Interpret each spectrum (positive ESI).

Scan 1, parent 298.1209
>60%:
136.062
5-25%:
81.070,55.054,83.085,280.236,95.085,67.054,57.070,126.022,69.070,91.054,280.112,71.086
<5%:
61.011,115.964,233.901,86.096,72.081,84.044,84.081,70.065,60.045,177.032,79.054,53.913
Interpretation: Low-mass fragments fit 95.085 C7H11+, 91.054 C7H7+, 83.085 C6H11+, 81.070 C6H9+, 71.086 C5H11+, 69.070 C5H9+, 67.054 C5H7+, 57.070 C4H9+, 55.054 C4H7+. No confident formula. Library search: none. tR 5.8 min.

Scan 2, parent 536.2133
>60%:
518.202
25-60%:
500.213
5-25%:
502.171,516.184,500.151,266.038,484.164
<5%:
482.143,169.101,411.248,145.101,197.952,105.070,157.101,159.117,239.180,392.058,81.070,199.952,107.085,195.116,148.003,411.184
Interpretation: Neutral losses: H2O to 518.202. Candidate ion formulas, none certain: C26H34NO11+ (62% of fragment height). Under C26H34NO11+: fragments: 518.202 C26H32NO10+, 502.171 C25H28NO10+, 169.101 C13H13+. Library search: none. tR 5.9 min.

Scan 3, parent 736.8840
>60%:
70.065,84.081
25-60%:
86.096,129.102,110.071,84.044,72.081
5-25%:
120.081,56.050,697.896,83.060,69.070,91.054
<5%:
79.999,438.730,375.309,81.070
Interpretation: Low-mass fragments fit 129.102 C6H13N2O+, 120.081 C8H10N+, 110.071 C5H8N3+, 86.096 C5H12N+, 84.081 C5H10N+, 84.044 C4H6NO+, 83.060 C4H7N2+, 72.081 C4H10N+, 70.065 C4H8N+, 69.070 C5H9+, 56.050 C3H6N+. Often a marker: 120.081 (phenylalanine immonium), 110.071 (histidine immonium), 86.096 (leucine or isoleucine immonium); isomers are possible. No confident formula. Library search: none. tR 6.1 min.

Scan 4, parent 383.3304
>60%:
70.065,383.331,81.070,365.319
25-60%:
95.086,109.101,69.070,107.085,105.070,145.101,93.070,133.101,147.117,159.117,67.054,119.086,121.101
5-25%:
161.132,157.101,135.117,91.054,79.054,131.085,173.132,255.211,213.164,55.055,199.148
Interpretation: Neutral losses: H2O to 365.319. Low-mass fragments fit 173.132 C13H17+, 161.132 C12H17+, 159.117 C12H15+, 157.101 C12H13+, 147.117 C11H15+, 145.101 C11H13+, 135.117 C10H15+, 133.101 C10H13+, 131.085 C10H11+, 121.101 C9H13+, 119.086 C9H11+, 109.101 C8H13+, 107.085 C8H11+, 105.070 C8H9+, 95.086 C7H11+, 93.070 C7H9+, 91.054 C7H7+, 81.070 C6H9+, 79.054 C6H7+, 70.065 C4H8N+, 69.070 C5H9+, 67.054 C5H7+, 55.055 C4H7+. Often a marker: 91.054 (benzyl or tropylium), 70.065 (proline immonium); isomers are possible. No confident formula. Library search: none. tR 3.1 min.

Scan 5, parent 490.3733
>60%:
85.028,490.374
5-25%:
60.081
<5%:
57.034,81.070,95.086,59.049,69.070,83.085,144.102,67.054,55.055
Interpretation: Tentative composition C26H52NO7+. tR 3.8 min.
Assigned peaks: 490.374 = C26H52NO7+ precursor; 85.028 = C4H5O2+; 81.070 = C6H9+; 60.081 = C3H10N+; 57.034 = C3H5O+

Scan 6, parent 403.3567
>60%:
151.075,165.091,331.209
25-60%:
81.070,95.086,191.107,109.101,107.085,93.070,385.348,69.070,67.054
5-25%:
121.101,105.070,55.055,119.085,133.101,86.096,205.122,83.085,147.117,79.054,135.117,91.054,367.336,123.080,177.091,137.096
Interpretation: Neutral losses: 2 H2O to 367.336. Low-mass fragments fit 165.091 C10H13O2+, 151.075 C9H11O2+, 147.117 C11H15+, 137.096 C9H13O+, 135.117 C10H15+, 133.101 C10H13+, 123.080 C8H11O+, 121.101 C9H13+, 119.085 C9H11+, 109.101 C8H13+, 107.085 C8H11+, 105.070 C8H9+, 95.086 C7H11+, 93.070 C7H9+, 91.054 C7H7+, 86.096 C5H12N+, 83.085 C6H11+, 81.070 C6H9+, 79.054 C6H7+, 69.070 C5H9+, 67.054 C5H7+, 55.055 C4H7+. Often a marker: 86.096 (leucine or isoleucine immonium); isomers are possible. No confident formula. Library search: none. tR 3.2 min.

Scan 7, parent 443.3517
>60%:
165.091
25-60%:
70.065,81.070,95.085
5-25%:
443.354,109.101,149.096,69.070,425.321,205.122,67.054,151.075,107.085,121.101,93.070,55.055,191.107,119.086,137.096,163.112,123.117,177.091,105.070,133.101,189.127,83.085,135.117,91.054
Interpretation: Low-mass fragments fit 163.112 C11H15O+, 151.075 C9H11O2+, 149.096 C10H13O+, 137.096 C9H13O+, 135.117 C10H15+, 133.101 C10H13+, 123.117 C9H15+, 121.101 C9H13+, 119.086 C9H11+, 109.101 C8H13+, 107.085 C8H11+, 105.070 C8H9+, 95.085 C7H11+, 93.070 C7H9+, 91.054 C7H7+, 83.085 C6H11+, 81.070 C6H9+, 70.065 C4H8N+, 69.070 C5H9+, 67.054 C5H7+, 55.055 C4H7+. Often a marker: 70.065 (proline immonium); isomers are possible. No confident formula. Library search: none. tR 3.2 min.

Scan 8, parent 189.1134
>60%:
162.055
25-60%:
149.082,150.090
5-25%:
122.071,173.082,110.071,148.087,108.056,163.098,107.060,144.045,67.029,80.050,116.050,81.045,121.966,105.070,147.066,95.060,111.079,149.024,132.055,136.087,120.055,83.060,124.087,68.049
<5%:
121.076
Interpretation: Tentative composition C10H13N4+. May be an in-source fragment. tR 4.7 min.
Assigned peaks: 173.082 = C9H9N4+; 163.098 = C8H11N4+; 150.090 = C7H10N4+•; 149.082 = C7H9N4+; 148.087 = C8H10N3+; 147.066 = C7H7N4+; 136.087 = C7H10N3+; 132.055 = C7H6N3+; 124.087 = C6H10N3+; 122.071 = C6H8N3+; 121.076 = C7H9N2+; 120.055 = C6H6N3+; 116.050 = C8H6N+; 110.071 = C5H8N3+; 108.056 = C5H6N3+; 107.060 = C6H7N2+; 105.070 = C8H9+; 95.060 = C5H7N2+; 83.060 = C4H7N2+; 81.045 = C4H5N2+; 80.050 = C5H6N+; 68.049 = C4H6N+; 67.029 = C3H3N2+

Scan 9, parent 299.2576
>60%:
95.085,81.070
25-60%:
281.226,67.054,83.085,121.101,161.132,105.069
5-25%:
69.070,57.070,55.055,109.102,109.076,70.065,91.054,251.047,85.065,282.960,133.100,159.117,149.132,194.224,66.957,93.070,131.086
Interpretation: Low-mass fragments fit 109.102 C8H13+, 95.085 C7H11+, 93.070 C7H9+, 91.054 C7H7+, 85.065 C5H9O+, 83.085 C6H11+, 81.070 C6H9+, 70.065 C4H8N+, 69.070 C5H9+, 67.054 C5H7+, 57.070 C4H9+, 55.055 C4H7+. Often a marker: 91.054 (benzyl or tropylium), 70.065 (proline immonium); isomers are possible. No confident formula. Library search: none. tR 5.4 min.

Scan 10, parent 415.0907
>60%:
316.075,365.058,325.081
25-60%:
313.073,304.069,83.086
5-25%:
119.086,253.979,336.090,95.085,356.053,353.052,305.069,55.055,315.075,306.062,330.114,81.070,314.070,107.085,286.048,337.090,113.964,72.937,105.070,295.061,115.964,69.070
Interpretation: Neutral losses: C5H7NO3 to 286.048. Low-mass fragments fit 119.086 C9H11+, 107.085 C8H11+, 105.070 C8H9+, 95.085 C7H11+, 83.086 C6H11+, 81.070 C6H9+, 69.070 C5H9+, 55.055 C4H7+. No confident formula. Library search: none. tR 5.9 min.

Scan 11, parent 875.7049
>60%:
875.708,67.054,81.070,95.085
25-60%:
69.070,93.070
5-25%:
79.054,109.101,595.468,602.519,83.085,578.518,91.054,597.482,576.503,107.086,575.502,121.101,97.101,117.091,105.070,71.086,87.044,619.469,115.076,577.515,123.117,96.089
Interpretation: Low-mass fragments fit 123.117 C9H15+, 121.101 C9H13+, 117.091 C6H13O2+, 115.076 C6H11O2+, 109.101 C8H13+, 107.086 C8H11+, 105.070 C8H9+, 97.101 C7H13+, 95.085 C7H11+, 93.070 C7H9+, 91.054 C7H7+, 87.044 C4H7O2+, 83.085 C6H11+, 81.070 C6H9+, 79.054 C6H7+, 71.086 C5H11+, 69.070 C5H9+, 67.054 C5H7+. Often a marker: 91.054 (benzyl or tropylium); isomers are possible. No confident formula. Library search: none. tR 5.0 min.

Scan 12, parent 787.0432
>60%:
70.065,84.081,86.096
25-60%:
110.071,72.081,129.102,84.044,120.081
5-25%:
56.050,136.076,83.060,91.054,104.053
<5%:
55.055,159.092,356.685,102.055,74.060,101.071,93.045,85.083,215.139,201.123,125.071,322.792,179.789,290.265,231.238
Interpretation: Low-mass fragments fit 136.076 C8H10NO+, 129.102 C6H13N2O+, 120.081 C8H10N+, 110.071 C5H8N3+, 91.054 C7H7+, 86.096 C5H12N+, 84.081 C5H10N+, 84.044 C4H6NO+, 83.060 C4H7N2+, 72.081 C4H10N+, 70.065 C4H8N+, 56.050 C3H6N+. Often a marker: 120.081 (phenylalanine immonium), 110.071 (histidine immonium), 86.096 (leucine or isoleucine immonium); isomers are possible. No confident formula. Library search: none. tR 6.1 min.

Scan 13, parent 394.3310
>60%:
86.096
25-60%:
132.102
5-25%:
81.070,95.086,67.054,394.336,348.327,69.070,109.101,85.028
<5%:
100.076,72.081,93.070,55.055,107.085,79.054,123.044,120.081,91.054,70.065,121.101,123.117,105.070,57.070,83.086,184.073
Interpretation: A weak lead: FA 18:2 amide of leucine, C24H43NO3, [M+H]+. tR 3.3 min.
Assigned peaks: 348.327 = C23H42NO+; 132.102 = C6H14NO2+; 109.101 = C8H13+; 100.076 = C5H10NO+; 95.086 = C7H11+; 86.096 = C5H12N+; 85.028 = C4H5O2+; 81.070 = C6H9+; 72.081 = C4H10N+; 69.070 = C5H9+; 67.054 = C5H7+

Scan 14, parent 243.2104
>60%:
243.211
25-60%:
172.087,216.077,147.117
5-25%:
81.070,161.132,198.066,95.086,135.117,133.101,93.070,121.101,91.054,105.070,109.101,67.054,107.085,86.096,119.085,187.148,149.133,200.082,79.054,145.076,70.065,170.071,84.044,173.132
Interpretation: Neutral losses: C4H8 to 187.148. Low-mass fragments fit 173.132 C13H17+, 161.132 C12H17+, 149.133 C11H17+, 147.117 C11H15+, 135.117 C10H15+, 133.101 C10H13+, 121.101 C9H13+, 119.085 C9H11+, 109.101 C8H13+, 107.085 C8H11+, 105.070 C8H9+, 95.086 C7H11+, 93.070 C7H9+, 91.054 C7H7+, 81.070 C6H9+, 79.054 C6H7+, 67.054 C5H7+. Often a marker: 91.054 (benzyl or tropylium); isomers are possible. No confident formula. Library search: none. tR 3.4 min.

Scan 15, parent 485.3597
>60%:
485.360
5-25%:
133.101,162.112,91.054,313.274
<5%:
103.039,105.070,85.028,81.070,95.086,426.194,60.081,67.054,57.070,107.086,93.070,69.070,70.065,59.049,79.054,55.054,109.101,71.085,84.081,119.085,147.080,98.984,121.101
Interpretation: Ion C29H50NaO4+, likely [M+Na]+ of C29H50O4; structure open. This ion alone may not settle the call. tR 3.3 min.
Assigned peaks: 485.360 = C29H50NaO4+ precursor; 313.274 = C19H37O3+; 147.080 = C10H11O+; 133.101 = C10H13+; 121.101 = C9H13+; 119.085 = C9H11+; 109.101 = C8H13+; 107.086 = C8H11+; 105.070 = C8H9+; 103.039 = C4H7O3+; 95.086 = C7H11+; 93.070 = C7H9+; 91.054 = C7H7+; 85.028 = C4H5O2+; 81.070 = C6H9+; 79.054 = C6H7+; 71.085 = C5H11+; 69.070 = C5H9+; 67.054 = C5H7+; 59.049 = C3H7O+; 57.070 = C4H9+; 55.054 = C4H7+

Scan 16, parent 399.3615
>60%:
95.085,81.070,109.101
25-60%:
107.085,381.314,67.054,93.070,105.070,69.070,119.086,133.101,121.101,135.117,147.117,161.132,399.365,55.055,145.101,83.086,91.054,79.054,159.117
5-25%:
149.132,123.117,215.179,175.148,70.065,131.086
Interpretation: Low-mass fragments fit 161.132 C12H17+, 159.117 C12H15+, 149.132 C11H17+, 147.117 C11H15+, 145.101 C11H13+, 135.117 C10H15+, 133.101 C10H13+, 131.086 C10H11+, 123.117 C9H15+, 121.101 C9H13+, 119.086 C9H11+, 109.101 C8H13+, 107.085 C8H11+, 105.070 C8H9+, 95.085 C7H11+, 93.070 C7H9+, 91.054 C7H7+, 83.086 C6H11+, 81.070 C6H9+, 79.054 C6H7+, 70.065 C4H8N+, 69.070 C5H9+, 67.054 C5H7+, 55.055 C4H7+. Often a marker: 91.054 (benzyl or tropylium), 70.065 (proline immonium); isomers are possible. No confident formula. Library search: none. tR 3.2 min.

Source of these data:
Species: Mus musculus
Acquired on: Q Exactive
This injection: time: 89 days post infection; material: colon contents; treatment: Trypanosoma cruzi infection; method: reverse phase C8, positive ESI, Q Exactive Plus, ddMS2
Dataset: Mice GIMap Large-Intestine Positive
Accession: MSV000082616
